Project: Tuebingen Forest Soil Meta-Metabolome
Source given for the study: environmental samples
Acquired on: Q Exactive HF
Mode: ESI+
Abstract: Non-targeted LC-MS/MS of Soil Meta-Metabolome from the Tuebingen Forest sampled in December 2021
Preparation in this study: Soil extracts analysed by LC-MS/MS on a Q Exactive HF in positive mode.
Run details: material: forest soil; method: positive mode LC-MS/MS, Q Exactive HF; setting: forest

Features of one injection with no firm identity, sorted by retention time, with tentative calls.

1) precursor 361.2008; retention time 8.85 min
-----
57.070 ... 16 <C4H9+>
71.050 ... 26 <C4H7O+>
74.097 ... 100
90.977 ... 24
95.086 ... 20 <C7H11+>
107.086 ... 39 <C8H11+>
109.102 ... 18 <C8H13+>
119.085 ... 19 <C9H11+>
121.101 ... 20 <C9H13+>
133.101 ... 79 <C10H13+>
147.117 ... 23 <C11H15+>
175.112 ... 41 <C12H15O+>
217.121 ... 27
301.180 ... 35 <C19H25O3+>
-----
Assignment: Ion C21H29O5+, likely [M+H]+ of C21H28O5; structure open.

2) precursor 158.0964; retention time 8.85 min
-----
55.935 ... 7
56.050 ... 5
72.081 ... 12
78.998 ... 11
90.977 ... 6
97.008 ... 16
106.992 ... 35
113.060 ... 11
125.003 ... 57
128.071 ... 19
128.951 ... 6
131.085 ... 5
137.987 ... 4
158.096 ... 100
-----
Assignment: Low-mass fragments fit 131.085 C10H11+.

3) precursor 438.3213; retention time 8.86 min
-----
57.071 ... 12 <C4H9+>
74.097 ... 100 <C4H12N+>
75.100 ... 6
89.060 ... 13
90.977 ... 5
95.086 ... 6 <C7H11+>
107.085 ... 5 <C8H11+>
109.101 ... 5 <C8H13+>
121.101 ... 4 <C9H13+>
135.117 ... 5 <C10H15+>
191.180 ... 7 <C14H23+>
192.183 ... 6
222.018 ... 7
331.061 ... 5
-----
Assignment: Best ion formula, uncertain: C25H44NO5+. This ion alone may not settle the call.

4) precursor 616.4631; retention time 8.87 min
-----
57.071 ... 29 <C4H9+>
71.086 ... 15 <C5H11+>
73.065 ... 7 <C4H9O+>
74.097 ... 100
75.100 ... 9
81.071 ... 8 <C6H9+>
85.101 ... 20 <C6H13+>
89.060 ... 77 <C4H9O2+>
89.948 ... 6
107.085 ... 7 <C8H11+>
133.086 ... 26 <C6H13O3+>
145.100 ... 7
277.047 ... 5
571.313 ... 6
-----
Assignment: Best ion formula, uncertain: C30H66NO11+. Likely class: Organooxygen compounds.

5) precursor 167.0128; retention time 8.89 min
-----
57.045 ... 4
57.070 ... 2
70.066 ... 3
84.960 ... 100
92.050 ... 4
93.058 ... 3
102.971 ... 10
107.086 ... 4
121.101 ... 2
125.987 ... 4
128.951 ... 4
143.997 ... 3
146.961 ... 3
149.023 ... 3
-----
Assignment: Likely calcium adduct ion: CaC5H7N2O2+. This scan alone may not settle the call.

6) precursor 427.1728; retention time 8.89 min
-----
74.097 ... 55
90.977 ... 10
107.086 ... 12 <C8H11+>
145.064 ... 12 <C10H9O+>
147.080 ... 19 <C10H11O+>
161.096 ... 23 <C11H13O+>
187.111 ... 8
241.194 ... 13
254.167 ... 41 <C18H22O+•>
255.172 ... 9
269.190 ... 100 <C19H25O+>
270.191 ... 15
295.168 ... 11 <C18H24NaO2+>
315.195 ... 30 <C20H27O3+>
-----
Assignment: Best ion formula, uncertain: C22H28NaO7+. This ion alone may not settle the call.

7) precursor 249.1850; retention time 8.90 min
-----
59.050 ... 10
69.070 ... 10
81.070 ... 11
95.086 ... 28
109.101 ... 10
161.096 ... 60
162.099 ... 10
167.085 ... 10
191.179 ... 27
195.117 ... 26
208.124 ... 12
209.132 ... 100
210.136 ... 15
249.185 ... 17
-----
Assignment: Best ion formula, uncertain: C16H25O2+. Some main peaks are unassigned, so the spectrum may be mixed.

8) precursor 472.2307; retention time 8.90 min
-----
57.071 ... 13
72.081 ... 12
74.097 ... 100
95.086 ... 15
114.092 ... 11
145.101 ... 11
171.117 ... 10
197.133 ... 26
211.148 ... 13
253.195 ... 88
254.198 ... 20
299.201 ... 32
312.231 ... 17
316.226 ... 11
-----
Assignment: Low-mass fragments fit 171.117 C13H15+, 114.092 C6H12NO+, 95.086 C7H11+, 72.081 C4H10N+.

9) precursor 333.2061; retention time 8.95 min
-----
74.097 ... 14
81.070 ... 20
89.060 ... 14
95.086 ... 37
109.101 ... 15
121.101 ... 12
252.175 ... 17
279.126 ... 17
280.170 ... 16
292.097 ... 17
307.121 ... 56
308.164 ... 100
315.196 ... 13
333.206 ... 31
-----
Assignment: Best ion formula, uncertain: C20H29O4+. Some main peaks are unassigned, so the spectrum may be mixed.

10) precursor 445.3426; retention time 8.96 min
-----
57.070 ... 15 <C4H9+>
73.047 ... 6
74.097 ... 100 <C4H12N+>
81.070 ... 8 <C6H9+>
91.058 ... 7
107.086 ... 5 <C8H11+>
109.102 ... 5 <C8H13+>
119.085 ... 5 <C9H11+>
131.085 ... 6 <C10H11+>
135.117 ... 6 <C10H15+>
218.201 ... 13
218.227 ... 14
253.194 ... 14
365.172 ... 6
-----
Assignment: Best ion formula, uncertain: C27H45N2O3+. This ion alone may not settle the call.

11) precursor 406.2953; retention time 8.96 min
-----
57.071 ... 11 <C4H9+>
74.097 ... 100 <C4H12N+>
75.100 ... 3
336.159 ... 10
361.173 ... 3
-----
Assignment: Best ion formula, uncertain: C24H40NO4+.

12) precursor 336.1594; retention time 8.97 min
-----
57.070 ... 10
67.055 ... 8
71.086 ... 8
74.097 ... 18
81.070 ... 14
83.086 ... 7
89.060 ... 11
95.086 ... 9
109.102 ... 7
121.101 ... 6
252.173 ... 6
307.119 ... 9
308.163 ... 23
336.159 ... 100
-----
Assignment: Low-mass fragments fit 109.102 C8H13+, 95.086 C7H11+, 89.060 C4H9O2+, 83.086 C6H11+, 81.070 C6H9+. Commonly read as 89.060 (polyethylene glycol unit), though other structures fit.

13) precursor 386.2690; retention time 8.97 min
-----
57.071 ... 12 <C4H9+>
69.070 ... 4
74.097 ... 100 <C4H12N+>
75.100 ... 3
83.086 ... 4
89.060 ... 3
95.086 ... 4
119.086 ... 2
120.056 ... 3
123.117 ... 4
173.132 ... 2
218.832 ... 11
327.229 ... 4
386.265 ... 5
-----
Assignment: Best ion formula, uncertain: C24H36NO3+.

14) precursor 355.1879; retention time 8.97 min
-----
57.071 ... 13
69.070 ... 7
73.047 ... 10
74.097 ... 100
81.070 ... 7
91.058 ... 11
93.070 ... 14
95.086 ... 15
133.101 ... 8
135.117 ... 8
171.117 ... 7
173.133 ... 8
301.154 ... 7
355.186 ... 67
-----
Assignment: Low-mass fragments fit 173.133 C13H17+, 171.117 C13H15+, 135.117 C10H15+, 133.101 C10H13+, 93.070 C7H9+, 81.070 C6H9+, 74.097 C4H12N+.

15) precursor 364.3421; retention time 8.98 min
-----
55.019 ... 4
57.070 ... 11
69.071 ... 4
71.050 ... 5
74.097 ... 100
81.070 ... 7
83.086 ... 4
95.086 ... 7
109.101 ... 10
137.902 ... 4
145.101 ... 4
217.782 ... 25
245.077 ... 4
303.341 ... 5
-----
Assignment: Low-mass fragments fit 109.101 C8H13+, 95.086 C7H11+, 81.070 C6H9+, 74.097 C4H12N+.

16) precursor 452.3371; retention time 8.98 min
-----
57.070 ... 11 <C4H9+>
69.071 ... 5 <C5H9+>
74.097 ... 100 <C4H12N+>
81.070 ... 6 <C6H9+>
89.060 ... 4
107.086 ... 5 <C8H11+>
109.066 ... 4 <C7H9O+>
109.102 ... 5 <C8H13+>
123.117 ... 5 <C9H15+>
218.154 ... 13 <C14H20NO+>
303.232 ... 6 <C20H31O2+>
303.331 ... 5
407.150 ... 4
430.168 ... 5
-----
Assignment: Best ion formula, uncertain: C26H46NO5+.

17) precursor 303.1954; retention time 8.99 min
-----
58.066 ... 34
80.050 ... 7
81.071 ... 12 <C6H9+>
90.977 ... 8
91.055 ... 100 <C7H7+>
92.058 ... 8
95.086 ... 9 <C7H11+>
107.085 ... 7 <C8H11+>
109.102 ... 10 <C8H13+>
187.111 ... 7 <C13H15O+>
191.180 ... 12 <C14H23+>
201.127 ... 8 <C14H17O+>
212.237 ... 43
303.194 ... 17 <C19H27O3+ precursor>
-----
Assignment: Ion C19H27O3+, likely [M+H]+ of C19H26O3; structure open.
Ranked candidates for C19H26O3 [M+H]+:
- 14% 19-hydroxyandrost-4-ene-3,17-dione, CC12CCC3C(CCC4=CC(=O)CCC43CO)C1CCC2=O
- 4% CC1CCC(C)(C(=O)COC(=O)Cc2ccccc2)C1(C)C
- 82% none of these

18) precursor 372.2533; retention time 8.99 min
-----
57.071 ... 13 <C4H9+>
74.097 ... 100 <C4H12N+>
81.070 ... 6 <C6H9+>
90.977 ... 8
95.086 ... 6 <C7H11+>
107.086 ... 5 <C8H11+>
109.102 ... 4
121.101 ... 4 <C9H13+>
132.102 ... 4 <C6H14NO2+>
133.101 ... 5 <C10H13+>
135.117 ... 5 <C10H15+>
159.116 ... 4
187.112 ... 17 <C13H15O+>
315.230 ... 5
-----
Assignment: Best ion formula, uncertain: C23H34NO3+.

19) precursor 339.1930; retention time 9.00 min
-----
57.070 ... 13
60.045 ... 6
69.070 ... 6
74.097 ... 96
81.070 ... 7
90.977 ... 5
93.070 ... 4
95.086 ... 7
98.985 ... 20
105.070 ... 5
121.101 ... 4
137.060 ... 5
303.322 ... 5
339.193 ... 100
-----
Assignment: Best ion formula, uncertain: C20H28NaO3+.

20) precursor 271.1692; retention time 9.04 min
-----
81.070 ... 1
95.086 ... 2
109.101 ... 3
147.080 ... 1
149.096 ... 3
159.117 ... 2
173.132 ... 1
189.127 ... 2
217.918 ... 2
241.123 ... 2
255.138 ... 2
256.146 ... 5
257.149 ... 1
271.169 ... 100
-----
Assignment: Low-mass fragments fit 159.117 C12H15+, 149.096 C10H13O+, 147.080 C10H11O+, 109.101 C8H13+, 95.086 C7H11+, 81.070 C6H9+.

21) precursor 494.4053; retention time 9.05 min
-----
55.055 ... 19 <C4H7+>
57.070 ... 4 <C4H9+>
73.065 ... 100 <C4H9O+>
74.069 ... 5
74.097 ... 37
81.071 ... 2
89.060 ... 3
95.086 ... 3
117.091 ... 28 <C6H13O2+>
118.095 ... 3
119.085 ... 2
189.148 ... 23 <C10H21O3+>
190.152 ... 2
219.139 ... 5 <C14H19O2+>
-----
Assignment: Best ion formula, uncertain: C26H56NO7+. The call may need more than this one scan.

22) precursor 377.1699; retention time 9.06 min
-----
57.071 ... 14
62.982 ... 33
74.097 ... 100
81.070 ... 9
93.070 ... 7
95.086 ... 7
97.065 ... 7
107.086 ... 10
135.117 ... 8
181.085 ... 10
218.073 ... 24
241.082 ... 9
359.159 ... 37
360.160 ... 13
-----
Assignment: Low-mass fragments fit 135.117 C10H15+, 107.086 C8H11+, 97.065 C6H9O+, 95.086 C7H11+, 93.070 C7H9+, 81.070 C6H9+.

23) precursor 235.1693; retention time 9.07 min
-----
57.071 ... 49 <C4H9+>
58.074 ... 3
69.070 ... 2 <C5H9+>
81.070 ... 2 <C6H9+>
93.070 ... 2 <C7H9+>
95.086 ... 2 <C7H11+>
107.086 ... 2 <C8H11+>
121.101 ... 2 <C9H13+>
123.044 ... 3 <C7H7O2+>
179.107 ... 40 <C11H15O2+>
180.110 ... 7
218.749 ... 2
218.774 ... 3
235.169 ... 100 <C15H23O2+ precursor>
-----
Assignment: [M+H]+ of C15H22O2, probably 3,5-Ditert-butyl-4-hydroxybenzaldehyde, CC(C)(C)c1cc(C=O)cc(C(C)(C)C)c1O.
Ranked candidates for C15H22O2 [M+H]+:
- 85% 3,5-Ditert-butyl-4-hydroxybenzaldehyde, CC(C)(C)c1cc(C=O)cc(C(C)(C)C)c1O
- 6% 3,5-Di-tert-butylsalicylaldehyde, CC(C)(C)c1cc(C=O)c(O)c(C(C)(C)C)c1
- 9% none of these

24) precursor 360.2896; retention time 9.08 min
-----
57.071 ... 12 <C4H9+>
69.071 ... 3
71.050 ... 3
74.097 ... 100 <C4H12N+>
75.100 ... 5
81.070 ... 3
90.977 ... 12
95.086 ... 3
119.086 ... 3
121.101 ... 3
133.101 ... 3
145.102 ... 3
147.116 ... 3
158.965 ... 4
-----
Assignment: Best ion formula, uncertain: C23H38NO2+.

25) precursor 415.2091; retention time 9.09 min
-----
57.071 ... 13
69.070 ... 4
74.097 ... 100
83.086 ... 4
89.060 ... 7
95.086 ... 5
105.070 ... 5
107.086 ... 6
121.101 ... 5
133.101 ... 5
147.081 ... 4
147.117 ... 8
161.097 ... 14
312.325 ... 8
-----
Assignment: Ion formula C22H32NaO6+; adduct and structure open. This scan alone may not settle the call. Some main peaks are unassigned, so the spectrum may be mixed.

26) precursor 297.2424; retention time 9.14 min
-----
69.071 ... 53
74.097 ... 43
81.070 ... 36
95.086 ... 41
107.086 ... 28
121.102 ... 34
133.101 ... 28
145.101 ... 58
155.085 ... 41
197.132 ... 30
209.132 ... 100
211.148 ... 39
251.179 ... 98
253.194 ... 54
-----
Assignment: Ion formula C18H33O3+; adduct and structure open.

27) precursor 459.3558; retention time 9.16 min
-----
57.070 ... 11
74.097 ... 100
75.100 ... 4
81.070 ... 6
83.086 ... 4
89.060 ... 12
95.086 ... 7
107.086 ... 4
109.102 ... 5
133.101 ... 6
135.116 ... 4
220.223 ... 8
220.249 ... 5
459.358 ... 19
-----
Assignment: Low-mass fragments fit 133.101 C10H13+, 95.086 C7H11+, 89.060 C4H9O2+, 81.070 C6H9+, 74.097 C4H12N+.

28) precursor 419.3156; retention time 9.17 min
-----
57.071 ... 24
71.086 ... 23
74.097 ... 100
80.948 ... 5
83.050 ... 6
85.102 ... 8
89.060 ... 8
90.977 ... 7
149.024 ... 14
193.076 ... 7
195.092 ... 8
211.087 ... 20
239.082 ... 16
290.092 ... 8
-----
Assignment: Ion C26H43O4+, likely [M+H]+ of C26H42O4; structure open. Some main peaks are unassigned, so the spectrum may be mixed.

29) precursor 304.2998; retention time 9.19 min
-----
58.066 ... 37 <C3H8N+>
69.071 ... 10 <C5H9+>
80.050 ... 11 <C5H6N+>
81.070 ... 16 <C6H9+>
90.977 ... 14
91.055 ... 93 <C7H7+>
95.086 ... 17 <C7H11+>
107.086 ... 10 <C8H11+>
109.102 ... 16 <C8H13+>
121.101 ... 15 <C9H13+>
135.117 ... 14 <C10H15+>
191.179 ... 47 <C14H23+>
212.238 ... 34 <C14H30N+>
304.299 ... 100 <C21H38N+ precursor>
-----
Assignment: Best ion formula, uncertain: C21H38N+. This scan alone may not settle the call.
Ranked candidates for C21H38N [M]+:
- 42% Benzododecinium, CCCCCCCCCCCC[N+](C)(C)Cc1ccccc1
- 8% Cetylpyridinium, CCCCCCCCCCCCCCCC[n+]1ccccc1
- 50% none of these
